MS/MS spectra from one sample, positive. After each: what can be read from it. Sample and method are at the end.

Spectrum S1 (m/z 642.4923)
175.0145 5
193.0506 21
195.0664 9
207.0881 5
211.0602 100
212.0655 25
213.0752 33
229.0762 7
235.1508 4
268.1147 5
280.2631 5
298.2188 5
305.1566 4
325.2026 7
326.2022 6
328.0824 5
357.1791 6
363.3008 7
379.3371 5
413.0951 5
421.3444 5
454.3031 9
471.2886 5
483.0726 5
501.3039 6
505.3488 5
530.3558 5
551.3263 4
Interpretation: Ion C36H68NO8+, likely [M+NH4]+ of C36H64O8; structure open. Another ion of the same compound would help confirm this. Elutes at 10.4 min.
Peaks: 211.0602 C10H11O5+ | 213.0752 C10H13O5+ | 280.2631 C18H34NO+

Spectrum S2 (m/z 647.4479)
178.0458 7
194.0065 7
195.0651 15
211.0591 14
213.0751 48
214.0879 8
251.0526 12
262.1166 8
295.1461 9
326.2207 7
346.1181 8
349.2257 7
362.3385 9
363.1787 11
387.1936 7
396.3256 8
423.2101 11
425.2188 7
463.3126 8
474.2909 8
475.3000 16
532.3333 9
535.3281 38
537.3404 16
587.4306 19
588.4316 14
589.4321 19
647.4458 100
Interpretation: Ion formula probably C36H64NaO8+. A better scan would help confirm this. Elutes at 10.4 min.

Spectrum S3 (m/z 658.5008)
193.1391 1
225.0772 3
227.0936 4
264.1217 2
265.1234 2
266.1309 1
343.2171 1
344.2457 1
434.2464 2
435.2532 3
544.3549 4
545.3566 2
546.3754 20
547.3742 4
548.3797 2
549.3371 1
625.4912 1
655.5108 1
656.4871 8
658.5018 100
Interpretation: Ion formula probably C38H69NNaO6+. Another ion of the same compound would help confirm this. Elutes at 10.5 min.

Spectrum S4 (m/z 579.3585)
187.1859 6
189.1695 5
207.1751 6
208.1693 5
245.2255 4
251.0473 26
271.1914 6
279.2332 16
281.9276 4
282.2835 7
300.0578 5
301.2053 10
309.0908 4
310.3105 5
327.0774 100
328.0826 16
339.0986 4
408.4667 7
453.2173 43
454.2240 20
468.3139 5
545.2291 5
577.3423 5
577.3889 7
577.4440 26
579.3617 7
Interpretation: Ion formula probably C36H52O4P+. Class: Organic phosphoric acids and derivatives. Elutes at 10.5 min.
Peaks: 207.1751 C14H23O+ | 245.2255 C18H29+ | 251.0473 C12H12O4P+ | 327.0774 C18H16O4P+ | 453.2173 C27H34O4P+ | 579.3617 C36H52O4P+ precursor
Possible structures for C36H51O4P [M+H]+ (probability): bis(2-nonylphenyl) phenyl phosphate, CCCCCCCCCc1ccccc1OP(=O)(Oc1ccccc1)Oc1ccccc1CCCCCCCCC: 0.18 | bis(4-nonylphenyl) phenyl phosphate, CCCCCCCCCc1ccc(OP(=O)(Oc2ccccc2)Oc2ccc(CCCCCCCCC)cc2)cc1: 0.12 | (4-octadecylphenyl) diphenyl phosphate, CCCCCCCCCCCCCCCCCCc1ccc(OP(=O)(Oc2ccccc2)Oc2ccccc2)cc1: 0.04 | other: 0.66

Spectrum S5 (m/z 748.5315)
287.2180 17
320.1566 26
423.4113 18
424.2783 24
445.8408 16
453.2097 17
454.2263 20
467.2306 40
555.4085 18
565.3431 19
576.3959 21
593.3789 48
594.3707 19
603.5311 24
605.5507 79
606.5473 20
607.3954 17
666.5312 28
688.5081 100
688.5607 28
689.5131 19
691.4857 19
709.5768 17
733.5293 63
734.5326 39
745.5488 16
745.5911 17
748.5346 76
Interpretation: Ion formula probably C41H75NNaO9+. Another ion of the same compound would help confirm this. Elutes at 10.6 min.

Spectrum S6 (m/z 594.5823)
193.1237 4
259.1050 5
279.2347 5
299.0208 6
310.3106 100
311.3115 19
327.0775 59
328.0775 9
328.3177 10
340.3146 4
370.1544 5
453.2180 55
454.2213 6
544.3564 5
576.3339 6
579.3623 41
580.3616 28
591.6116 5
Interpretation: Ion formula probably C38H76NO3+. Some main peaks are unassigned, so the spectrum may be mixed. Elutes at 10.6 min.

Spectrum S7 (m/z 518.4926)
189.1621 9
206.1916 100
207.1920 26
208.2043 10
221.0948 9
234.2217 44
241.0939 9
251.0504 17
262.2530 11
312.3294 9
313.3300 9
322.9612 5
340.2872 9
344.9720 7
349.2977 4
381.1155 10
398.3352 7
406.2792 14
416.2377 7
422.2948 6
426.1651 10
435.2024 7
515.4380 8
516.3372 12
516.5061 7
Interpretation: Ion formula probably C34H64NO2+. Elutes at 10.6 min.

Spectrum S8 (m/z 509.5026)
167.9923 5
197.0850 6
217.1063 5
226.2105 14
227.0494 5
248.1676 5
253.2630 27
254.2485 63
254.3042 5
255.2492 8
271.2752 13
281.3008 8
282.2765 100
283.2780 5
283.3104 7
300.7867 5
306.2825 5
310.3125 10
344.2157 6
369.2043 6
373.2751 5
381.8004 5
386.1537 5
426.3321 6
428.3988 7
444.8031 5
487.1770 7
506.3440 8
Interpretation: The ion is C32H65N2O2+. A better scan would help confirm this. Elutes at 10.6 min.

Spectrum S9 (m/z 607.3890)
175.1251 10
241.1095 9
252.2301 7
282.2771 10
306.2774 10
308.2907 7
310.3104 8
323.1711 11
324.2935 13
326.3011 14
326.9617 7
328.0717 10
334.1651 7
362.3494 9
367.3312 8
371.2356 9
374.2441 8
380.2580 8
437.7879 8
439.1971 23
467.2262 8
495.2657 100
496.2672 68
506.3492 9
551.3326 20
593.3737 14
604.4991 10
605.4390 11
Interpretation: Ion formula probably C38H56O4P+. A better scan would help confirm this. Elutes at 10.6 min.

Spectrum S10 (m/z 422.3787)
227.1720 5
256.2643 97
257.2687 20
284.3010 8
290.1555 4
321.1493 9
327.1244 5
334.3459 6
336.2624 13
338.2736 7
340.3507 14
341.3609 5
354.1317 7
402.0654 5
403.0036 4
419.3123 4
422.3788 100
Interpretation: Ion formula probably C30H48N+. A better scan would help confirm this. Some main peaks are unassigned, so the spectrum may be mixed. Elutes at 10.6 min.

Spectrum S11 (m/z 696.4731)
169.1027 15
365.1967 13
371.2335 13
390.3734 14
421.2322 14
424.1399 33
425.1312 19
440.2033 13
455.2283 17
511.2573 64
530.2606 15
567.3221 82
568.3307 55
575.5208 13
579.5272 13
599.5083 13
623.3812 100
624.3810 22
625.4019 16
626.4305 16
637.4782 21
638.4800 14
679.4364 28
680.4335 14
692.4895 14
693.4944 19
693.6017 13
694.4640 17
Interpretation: Ion formula probably C40H68NNaO5P+. A better scan would help confirm this. Elutes at 10.7 min.
Peaks: 390.3734 C26H48NO+ | 511.2573 C28H41NaO5P+ | 567.3221 C32H49NaO5P+ | 568.3307 C32H50NaO5P+• | 623.3812 C36H57NaO5P+ (loss of C4H11N) | 624.3810 C35H56NNaO5P+ (loss of C5H12)

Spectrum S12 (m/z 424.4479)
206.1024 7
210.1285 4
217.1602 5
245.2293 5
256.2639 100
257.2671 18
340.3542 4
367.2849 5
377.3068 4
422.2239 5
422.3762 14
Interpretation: Ion C28H58NO+, likely [M+H]+ of C28H57NO; structure open. Elutes at 10.7 min.
Peaks: 256.2639 C16H34NO+
Possible structures for C28H57NO [M+H]+ (probability): N-dodecylhexadecanamide, CCCCCCCCCCCCCCCC(=O)NCCCCCCCCCCCC: 0.20 | other: 0.80

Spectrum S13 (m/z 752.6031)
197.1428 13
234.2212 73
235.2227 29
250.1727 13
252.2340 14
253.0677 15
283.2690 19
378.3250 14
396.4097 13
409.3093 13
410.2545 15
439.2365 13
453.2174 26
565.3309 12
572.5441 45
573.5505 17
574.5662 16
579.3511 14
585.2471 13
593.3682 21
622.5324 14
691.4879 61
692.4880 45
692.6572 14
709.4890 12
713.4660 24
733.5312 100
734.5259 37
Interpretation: Ion formula probably C44H82NO8+. Some main peaks are unassigned, so the spectrum may be mixed. Elutes at 10.7 min.

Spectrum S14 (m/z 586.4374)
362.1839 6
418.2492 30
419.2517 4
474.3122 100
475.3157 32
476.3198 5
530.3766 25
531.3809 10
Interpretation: Ion C36H61NO3P+, likely [M+H]+ of C36H60NO3P; structure open. Class: Benzene and substituted derivatives. Elutes at 10.7 min.
Peaks: 418.2492 C24H37NO3P+ | 474.3122 C28H45NO3P+ | 530.3766 C32H53NO3P+ (loss of C4H8)
Possible structures for C36H60NO3P [M+H]+ (probability): CCCCN(CCCC)P(=O)(Oc1ccc(C(C)(C)C)cc1C(C)(C)C)Oc1ccc(C(C)(C)C)cc1C(C)(C)C (in silico): 0.11 | CC(C)(C)c1cc(C(C)(C)C)c(OP(N)(=O)Oc2c(C(C)(C)C)cc(C(C)(C)C)cc2C(C)(C)C)c(C(C)(C)C)c1 (in silico): 0.03 | other: 0.86

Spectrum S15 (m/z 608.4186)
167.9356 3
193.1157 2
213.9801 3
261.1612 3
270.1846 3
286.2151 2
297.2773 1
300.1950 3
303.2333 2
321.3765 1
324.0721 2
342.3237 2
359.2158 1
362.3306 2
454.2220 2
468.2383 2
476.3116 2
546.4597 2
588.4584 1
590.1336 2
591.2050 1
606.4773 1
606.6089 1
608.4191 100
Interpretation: Ion formula probably C36H60NNaO3P+. Another ion of the same compound would help confirm this. Elutes at 10.8 min.

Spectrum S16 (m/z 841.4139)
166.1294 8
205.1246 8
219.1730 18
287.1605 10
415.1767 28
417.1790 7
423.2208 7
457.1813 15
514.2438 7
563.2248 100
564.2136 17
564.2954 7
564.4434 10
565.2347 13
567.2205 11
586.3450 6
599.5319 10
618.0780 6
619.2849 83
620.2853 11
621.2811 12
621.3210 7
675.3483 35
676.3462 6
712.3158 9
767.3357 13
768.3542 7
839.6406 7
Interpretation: [M+H]+ of C49H60O12; best candidate, uncertain: CC(C)(C)c1cc(CCC(=O)OCC(COC(=O)CCc2ccc(O)cc2)(COC(=O)CCc2ccc(O)cc2)COC(=O)CCc2ccc(O)cc2)cc(C(C)(C)C)c1O. Class: Carboxylic acids and derivatives. A better scan would help confirm this. Elutes at 10.8 min.
Peaks: 415.1767 C23H27O7+ | 423.2208 C19H35O10+ | 457.1813 C32H25O3+ | 563.2248 C32H35O9+ | 564.2136 C35H32O7+• | 567.2205 C31H35O10+ | 621.2811 C39H41O7+ | 621.3210 C40H45O6+ | 675.3483 C47H47O4+
Possible structures for C49H60O12 [M+H]+ (probability): CC(C)(C)c1cc(CCC(=O)OCC(COC(=O)CCc2ccc(O)cc2)(COC(=O)CCc2ccc(O)cc2)COC(=O)CCc2ccc(O)cc2)cc(C(C)(C)C)c1O: 0.59 | other: 0.41

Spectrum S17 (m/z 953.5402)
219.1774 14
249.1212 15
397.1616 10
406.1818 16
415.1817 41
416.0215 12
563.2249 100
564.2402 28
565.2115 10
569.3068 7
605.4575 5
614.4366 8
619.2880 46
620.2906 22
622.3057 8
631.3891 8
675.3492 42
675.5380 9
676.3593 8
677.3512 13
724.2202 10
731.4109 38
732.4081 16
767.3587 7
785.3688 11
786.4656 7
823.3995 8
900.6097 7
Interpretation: Ion formula probably C56H74N4NaO8+. Another ion of the same compound would help confirm this. Elutes at 10.8 min.
Peaks: 249.1212 C11H18N2NaO3+ | 563.2249 C31H32N4NaO5+ | 564.2402 C35H34NO6+ | 565.2115 C35H30N2NaO4+ | 675.3492 C39H48N4NaO5+ | 823.3995 C48H56N4NaO7+

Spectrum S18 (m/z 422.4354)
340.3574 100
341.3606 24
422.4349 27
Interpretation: [M+H]+ of C28H55NO; probably N-cyclohexyldocosanamide, CCCCCCCCCCCCCCCCCCCCCC(=O)NC1CCCCC1 or a near isomer. Class: Fatty Acyls. Elutes at 10.8 min.
Peaks: 340.3574 C22H46NO+ (loss of C6H10) | 422.4349 C28H56NO+ precursor
Possible structures for C28H55NO [M+H]+ (probability): N-cyclohexyldocosanamide, CCCCCCCCCCCCCCCCCCCCCC(=O)NC1CCCCC1: 0.74 | other: 0.26

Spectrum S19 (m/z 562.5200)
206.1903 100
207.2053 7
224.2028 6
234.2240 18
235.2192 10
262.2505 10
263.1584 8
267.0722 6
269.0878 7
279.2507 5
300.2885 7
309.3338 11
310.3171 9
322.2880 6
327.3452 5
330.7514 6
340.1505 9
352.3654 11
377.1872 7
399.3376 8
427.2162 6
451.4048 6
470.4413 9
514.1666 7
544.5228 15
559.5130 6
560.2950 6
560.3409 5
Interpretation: A weak lead: Cer 36:3;O2, C36H67NO3, [M+H]+. Elutes at 10.8 min.
Peaks: 206.1903 C14H24N+ | 300.2885 C18H38NO2+

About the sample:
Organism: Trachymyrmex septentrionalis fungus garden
Mass spectrometer: maXis
Material: fungus garden
Method: C18 reversed phase, ESI, maXis Q-TOF
Extract: dichloromethane/methanol
Dataset: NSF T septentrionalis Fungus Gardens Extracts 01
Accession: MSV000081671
